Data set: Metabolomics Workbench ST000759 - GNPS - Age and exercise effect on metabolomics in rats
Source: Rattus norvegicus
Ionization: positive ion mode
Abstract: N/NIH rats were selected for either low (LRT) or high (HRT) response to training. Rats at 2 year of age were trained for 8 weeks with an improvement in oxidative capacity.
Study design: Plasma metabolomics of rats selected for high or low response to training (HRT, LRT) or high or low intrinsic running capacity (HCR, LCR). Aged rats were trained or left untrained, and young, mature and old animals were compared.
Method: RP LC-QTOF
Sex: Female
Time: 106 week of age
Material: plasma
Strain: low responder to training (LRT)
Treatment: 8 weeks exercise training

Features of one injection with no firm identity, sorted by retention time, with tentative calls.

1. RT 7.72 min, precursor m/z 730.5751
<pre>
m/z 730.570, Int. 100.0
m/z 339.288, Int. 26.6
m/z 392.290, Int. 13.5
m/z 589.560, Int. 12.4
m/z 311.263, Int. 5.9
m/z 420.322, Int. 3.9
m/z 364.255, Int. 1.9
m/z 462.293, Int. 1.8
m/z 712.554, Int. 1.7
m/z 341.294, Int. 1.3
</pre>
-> Tentatively the lipid PE O-36:2 (C41H80NO7P, [M+H]+). Estimated probability 0.53.
Peak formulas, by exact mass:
  311.263 = C22H33N+•
  339.288 = C21H39O3+
  392.290 = C20H43NO4P+
  420.322 = C22H47NO4P+
  589.560 = C39H73O3+
  730.570 = C41H81NO7P+ (precursor)

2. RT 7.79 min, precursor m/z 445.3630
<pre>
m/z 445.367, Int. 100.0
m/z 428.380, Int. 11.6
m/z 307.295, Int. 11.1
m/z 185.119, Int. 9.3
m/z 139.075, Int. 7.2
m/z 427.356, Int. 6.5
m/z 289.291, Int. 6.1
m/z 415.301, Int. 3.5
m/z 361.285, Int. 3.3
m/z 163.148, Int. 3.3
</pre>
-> Low-mass fragments fit 163.148 C12H19+.

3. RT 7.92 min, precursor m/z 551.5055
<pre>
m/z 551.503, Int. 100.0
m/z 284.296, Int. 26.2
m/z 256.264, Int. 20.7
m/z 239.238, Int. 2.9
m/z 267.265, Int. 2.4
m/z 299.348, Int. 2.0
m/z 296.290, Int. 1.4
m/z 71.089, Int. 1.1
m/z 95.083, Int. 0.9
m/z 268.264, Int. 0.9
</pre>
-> Tentative composition C35H67O4+. This spectrum alone may not be enough to confirm it.

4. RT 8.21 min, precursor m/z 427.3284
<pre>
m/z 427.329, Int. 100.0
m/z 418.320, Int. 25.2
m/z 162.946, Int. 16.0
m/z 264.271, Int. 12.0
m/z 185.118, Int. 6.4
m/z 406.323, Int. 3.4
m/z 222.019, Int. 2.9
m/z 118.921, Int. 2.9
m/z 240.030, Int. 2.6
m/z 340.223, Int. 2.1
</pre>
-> Unknown.

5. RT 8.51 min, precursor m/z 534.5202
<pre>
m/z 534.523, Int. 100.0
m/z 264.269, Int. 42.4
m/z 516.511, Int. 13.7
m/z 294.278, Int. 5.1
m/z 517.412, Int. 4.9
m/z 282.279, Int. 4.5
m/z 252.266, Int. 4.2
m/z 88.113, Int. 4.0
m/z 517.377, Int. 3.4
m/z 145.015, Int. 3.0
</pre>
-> Precursor loses H2O to 516.511. Low-mass fragments fit 88.113 C5H14N+.

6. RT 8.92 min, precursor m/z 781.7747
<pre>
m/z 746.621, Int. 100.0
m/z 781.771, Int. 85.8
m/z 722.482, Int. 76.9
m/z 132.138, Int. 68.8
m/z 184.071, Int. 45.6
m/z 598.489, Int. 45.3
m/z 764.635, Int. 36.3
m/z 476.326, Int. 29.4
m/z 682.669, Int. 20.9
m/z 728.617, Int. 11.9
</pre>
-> Low-mass fragments fit 132.138 C7H18NO+.

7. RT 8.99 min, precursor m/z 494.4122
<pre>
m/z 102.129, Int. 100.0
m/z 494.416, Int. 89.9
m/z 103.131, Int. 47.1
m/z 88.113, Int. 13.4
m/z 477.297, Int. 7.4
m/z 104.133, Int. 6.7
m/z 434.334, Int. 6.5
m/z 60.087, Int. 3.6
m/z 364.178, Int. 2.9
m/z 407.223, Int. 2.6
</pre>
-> Low-mass fragments fit 102.129 C6H16N+, 88.113 C5H14N+.

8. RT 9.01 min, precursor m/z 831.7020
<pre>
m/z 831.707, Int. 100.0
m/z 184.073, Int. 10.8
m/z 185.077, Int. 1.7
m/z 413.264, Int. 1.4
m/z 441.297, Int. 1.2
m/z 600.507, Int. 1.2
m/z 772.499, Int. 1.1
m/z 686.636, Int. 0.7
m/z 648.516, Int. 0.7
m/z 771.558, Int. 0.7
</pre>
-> Tentatively the lipid PC O-40:1 (C48H96NO7P, [M+H]+). What was isolated is the M+1 isotope of that ion. Estimated probability 0.60.

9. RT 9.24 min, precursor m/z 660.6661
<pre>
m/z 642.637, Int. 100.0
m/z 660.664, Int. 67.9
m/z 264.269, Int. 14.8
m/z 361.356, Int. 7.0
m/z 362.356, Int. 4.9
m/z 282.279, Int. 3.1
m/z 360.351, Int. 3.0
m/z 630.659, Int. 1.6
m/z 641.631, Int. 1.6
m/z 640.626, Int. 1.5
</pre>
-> Tentative composition C44H86NO2+. This scan alone may not settle the call.

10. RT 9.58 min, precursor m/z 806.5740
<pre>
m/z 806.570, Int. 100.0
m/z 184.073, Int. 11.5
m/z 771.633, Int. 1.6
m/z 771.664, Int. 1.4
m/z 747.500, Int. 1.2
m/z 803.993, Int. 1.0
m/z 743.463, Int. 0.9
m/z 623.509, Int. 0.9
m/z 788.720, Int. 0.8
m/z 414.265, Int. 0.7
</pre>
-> Ion C46H81NO8P+, likely [M+H]+ of C46H80NO8P; structure open. Estimated probability 0.75.
Peak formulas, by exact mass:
  184.073 = C5H15NO4P+
  414.265 = C25H36NO4+
  747.500 = C43H72O8P+ (loss of C3H9N)
  806.570 = C46H81NO8P+ (precursor)

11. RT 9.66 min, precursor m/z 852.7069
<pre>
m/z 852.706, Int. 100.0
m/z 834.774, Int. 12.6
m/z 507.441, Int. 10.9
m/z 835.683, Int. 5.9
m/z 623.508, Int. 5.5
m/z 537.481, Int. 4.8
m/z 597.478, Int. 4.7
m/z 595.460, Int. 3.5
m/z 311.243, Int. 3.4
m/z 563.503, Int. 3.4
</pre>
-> Tentative composition C54H94NO6+. Estimated probability 0.78.
Peak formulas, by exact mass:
  507.441 = C32H59O4+
  563.503 = C36H67O4+
  595.460 = C38H61NO4+•
  597.478 = C38H63NO4+•
  623.508 = C41H67O4+
  835.683 = C54H91O6+ (loss of NH3)
  852.706 = C54H94NO6+ (precursor)

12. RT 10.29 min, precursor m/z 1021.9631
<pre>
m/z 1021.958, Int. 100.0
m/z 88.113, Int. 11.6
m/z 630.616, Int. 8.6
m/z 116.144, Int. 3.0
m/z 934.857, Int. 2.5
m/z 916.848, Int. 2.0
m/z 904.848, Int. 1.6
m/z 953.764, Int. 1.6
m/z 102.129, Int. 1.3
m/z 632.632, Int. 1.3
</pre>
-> Low-mass fragments fit 116.144 C7H18N+, 102.129 C6H16N+, 88.113 C5H14N+.

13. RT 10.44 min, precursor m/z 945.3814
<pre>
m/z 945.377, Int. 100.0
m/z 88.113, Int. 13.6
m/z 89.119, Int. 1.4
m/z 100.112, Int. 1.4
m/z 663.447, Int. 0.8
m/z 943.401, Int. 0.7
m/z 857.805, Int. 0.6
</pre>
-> Low-mass fragments fit 100.112 C6H14N+, 88.113 C5H14N+.

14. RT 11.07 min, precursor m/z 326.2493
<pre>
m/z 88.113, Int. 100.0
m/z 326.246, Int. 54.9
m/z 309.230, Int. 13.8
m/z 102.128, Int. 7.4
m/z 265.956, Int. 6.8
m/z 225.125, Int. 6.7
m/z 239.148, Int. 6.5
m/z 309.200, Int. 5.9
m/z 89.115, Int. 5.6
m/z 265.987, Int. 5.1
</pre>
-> Low-mass fragments fit 102.128 C6H16N+, 88.113 C5H14N+. Candidate ion formulas, none certain: C22H32NO+ (score 0.24, explains 29%).

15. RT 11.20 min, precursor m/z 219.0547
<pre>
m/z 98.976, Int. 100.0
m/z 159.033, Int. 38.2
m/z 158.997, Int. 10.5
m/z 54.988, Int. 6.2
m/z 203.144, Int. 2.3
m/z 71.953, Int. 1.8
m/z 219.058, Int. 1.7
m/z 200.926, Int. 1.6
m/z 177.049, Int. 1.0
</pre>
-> Reads as metal adduct ion. Estimated probability 0.60.

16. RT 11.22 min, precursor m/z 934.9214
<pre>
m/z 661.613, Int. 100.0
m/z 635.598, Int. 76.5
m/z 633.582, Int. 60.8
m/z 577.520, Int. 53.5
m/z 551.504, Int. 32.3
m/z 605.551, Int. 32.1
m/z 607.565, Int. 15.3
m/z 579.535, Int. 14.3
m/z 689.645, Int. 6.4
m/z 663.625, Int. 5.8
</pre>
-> Tentative composition C60H120NO5+.

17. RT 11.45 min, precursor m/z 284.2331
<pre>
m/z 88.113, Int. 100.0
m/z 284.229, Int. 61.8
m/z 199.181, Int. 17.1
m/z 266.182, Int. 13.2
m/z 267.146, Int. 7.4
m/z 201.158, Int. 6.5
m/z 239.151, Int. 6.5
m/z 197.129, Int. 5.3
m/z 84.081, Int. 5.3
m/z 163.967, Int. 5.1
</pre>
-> Low-mass fragments fit 88.113 C5H14N+, 84.081 C5H10N+. Candidate ion formulas, none certain: C15H30N3O2+ (score 0.12, explains 42%).

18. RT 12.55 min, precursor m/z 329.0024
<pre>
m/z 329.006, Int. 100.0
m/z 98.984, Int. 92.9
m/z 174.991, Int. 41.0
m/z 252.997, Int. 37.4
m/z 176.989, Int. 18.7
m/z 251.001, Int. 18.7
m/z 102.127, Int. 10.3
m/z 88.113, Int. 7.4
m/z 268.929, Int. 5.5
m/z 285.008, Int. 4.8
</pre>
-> Low-mass fragments fit 102.127 C6H16N+. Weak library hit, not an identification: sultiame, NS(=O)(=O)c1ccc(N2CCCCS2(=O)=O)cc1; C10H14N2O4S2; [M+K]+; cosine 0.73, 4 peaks.

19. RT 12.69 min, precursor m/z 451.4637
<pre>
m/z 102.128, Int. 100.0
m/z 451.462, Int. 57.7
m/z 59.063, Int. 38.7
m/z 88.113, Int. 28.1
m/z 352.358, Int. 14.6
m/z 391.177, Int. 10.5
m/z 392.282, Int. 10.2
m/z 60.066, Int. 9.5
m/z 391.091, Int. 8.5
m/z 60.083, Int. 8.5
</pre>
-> Low-mass fragments fit 102.128 C6H16N+, 88.113 C5H14N+.

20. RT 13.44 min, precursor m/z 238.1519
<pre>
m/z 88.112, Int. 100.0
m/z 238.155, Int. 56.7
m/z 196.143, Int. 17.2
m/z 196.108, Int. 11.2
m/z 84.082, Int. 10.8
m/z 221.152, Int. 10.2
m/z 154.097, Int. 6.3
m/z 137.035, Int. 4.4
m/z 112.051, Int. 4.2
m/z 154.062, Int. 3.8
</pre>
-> Low-mass fragments fit 88.112 C5H14N+, 84.082 C5H10N+.

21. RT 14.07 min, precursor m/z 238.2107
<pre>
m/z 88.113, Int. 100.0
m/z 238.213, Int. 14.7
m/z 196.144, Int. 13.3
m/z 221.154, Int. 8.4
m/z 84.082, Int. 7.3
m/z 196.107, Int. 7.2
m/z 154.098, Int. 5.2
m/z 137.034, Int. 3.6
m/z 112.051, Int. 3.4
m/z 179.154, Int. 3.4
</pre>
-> Unassigned.

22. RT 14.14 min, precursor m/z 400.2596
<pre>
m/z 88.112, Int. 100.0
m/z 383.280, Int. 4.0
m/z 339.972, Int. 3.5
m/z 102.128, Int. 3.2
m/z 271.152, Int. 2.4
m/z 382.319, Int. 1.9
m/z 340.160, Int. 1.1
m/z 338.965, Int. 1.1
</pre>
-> Low-mass fragments fit 88.112 C5H14N+. Candidate ion formulas, none certain: C23H34N3O3+ (score 0.14, explains 57%).

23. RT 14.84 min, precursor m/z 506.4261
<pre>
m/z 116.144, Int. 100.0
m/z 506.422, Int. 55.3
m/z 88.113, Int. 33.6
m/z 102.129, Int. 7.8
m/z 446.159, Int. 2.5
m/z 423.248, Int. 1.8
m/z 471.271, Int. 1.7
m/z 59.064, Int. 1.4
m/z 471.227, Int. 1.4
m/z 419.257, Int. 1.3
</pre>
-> Low-mass fragments fit 116.144 C7H18N+, 102.129 C6H16N+, 88.113 C5H14N+. Candidate ion formulas, none certain: C28H60NO4S+ (score 0.11, explains 63%).

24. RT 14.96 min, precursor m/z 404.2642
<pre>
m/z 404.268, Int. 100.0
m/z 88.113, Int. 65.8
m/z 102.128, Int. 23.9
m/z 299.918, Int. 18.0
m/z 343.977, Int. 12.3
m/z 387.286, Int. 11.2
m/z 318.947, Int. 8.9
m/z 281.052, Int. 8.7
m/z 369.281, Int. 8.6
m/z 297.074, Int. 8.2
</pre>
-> Low-mass fragments fit 102.128 C6H16N+, 88.113 C5H14N+.

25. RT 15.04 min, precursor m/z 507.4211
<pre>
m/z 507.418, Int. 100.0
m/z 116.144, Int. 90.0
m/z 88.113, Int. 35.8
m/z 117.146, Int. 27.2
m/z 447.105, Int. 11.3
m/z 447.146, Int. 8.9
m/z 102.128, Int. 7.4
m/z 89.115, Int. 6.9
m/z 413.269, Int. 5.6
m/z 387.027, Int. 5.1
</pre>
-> Low-mass fragments fit 116.144 C7H18N+, 102.128 C6H16N+, 88.113 C5H14N+.

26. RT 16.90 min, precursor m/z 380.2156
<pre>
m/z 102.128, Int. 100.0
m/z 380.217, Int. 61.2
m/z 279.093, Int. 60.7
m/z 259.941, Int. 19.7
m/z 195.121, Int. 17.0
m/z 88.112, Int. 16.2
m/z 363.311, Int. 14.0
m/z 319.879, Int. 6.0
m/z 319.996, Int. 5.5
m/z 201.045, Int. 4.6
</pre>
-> Low-mass fragments fit 102.128 C6H16N+, 88.112 C5H14N+.

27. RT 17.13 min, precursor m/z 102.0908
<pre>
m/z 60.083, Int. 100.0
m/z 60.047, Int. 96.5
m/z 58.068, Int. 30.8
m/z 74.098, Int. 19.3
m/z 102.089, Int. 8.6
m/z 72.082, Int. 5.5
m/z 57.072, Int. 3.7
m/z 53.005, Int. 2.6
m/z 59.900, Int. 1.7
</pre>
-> Tentative composition C5H12NO+. Much of the strong signal is not assigned to this ion.

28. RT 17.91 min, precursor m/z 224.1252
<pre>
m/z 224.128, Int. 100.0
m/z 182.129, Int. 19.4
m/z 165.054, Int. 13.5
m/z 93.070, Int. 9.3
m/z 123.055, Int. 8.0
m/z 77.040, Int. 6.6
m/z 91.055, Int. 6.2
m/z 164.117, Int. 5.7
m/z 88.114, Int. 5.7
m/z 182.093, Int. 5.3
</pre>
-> Unassigned.

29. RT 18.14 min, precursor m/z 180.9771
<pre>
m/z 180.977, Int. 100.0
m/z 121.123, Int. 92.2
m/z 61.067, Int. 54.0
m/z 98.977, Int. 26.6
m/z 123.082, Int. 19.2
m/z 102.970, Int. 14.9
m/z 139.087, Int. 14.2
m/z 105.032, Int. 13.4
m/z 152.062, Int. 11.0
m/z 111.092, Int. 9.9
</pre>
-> Unassigned.

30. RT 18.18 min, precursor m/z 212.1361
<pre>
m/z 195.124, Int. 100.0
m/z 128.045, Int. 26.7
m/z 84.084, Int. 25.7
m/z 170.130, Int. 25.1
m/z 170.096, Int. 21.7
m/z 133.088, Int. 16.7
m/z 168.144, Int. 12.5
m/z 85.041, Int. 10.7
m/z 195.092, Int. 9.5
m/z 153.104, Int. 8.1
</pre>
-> No annotation.

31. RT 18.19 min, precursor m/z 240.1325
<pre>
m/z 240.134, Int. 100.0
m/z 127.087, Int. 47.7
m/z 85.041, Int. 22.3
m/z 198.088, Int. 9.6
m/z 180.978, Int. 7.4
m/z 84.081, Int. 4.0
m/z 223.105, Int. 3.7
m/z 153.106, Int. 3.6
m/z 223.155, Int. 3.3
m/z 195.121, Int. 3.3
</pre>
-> Low-mass fragments fit 127.087 C6H11N2O+, 85.041 C3H5N2O+, 84.081 C5H10N+. Candidate ion formulas, none certain: C9H19N3NaO3+ (score 0.18, explains 52%).
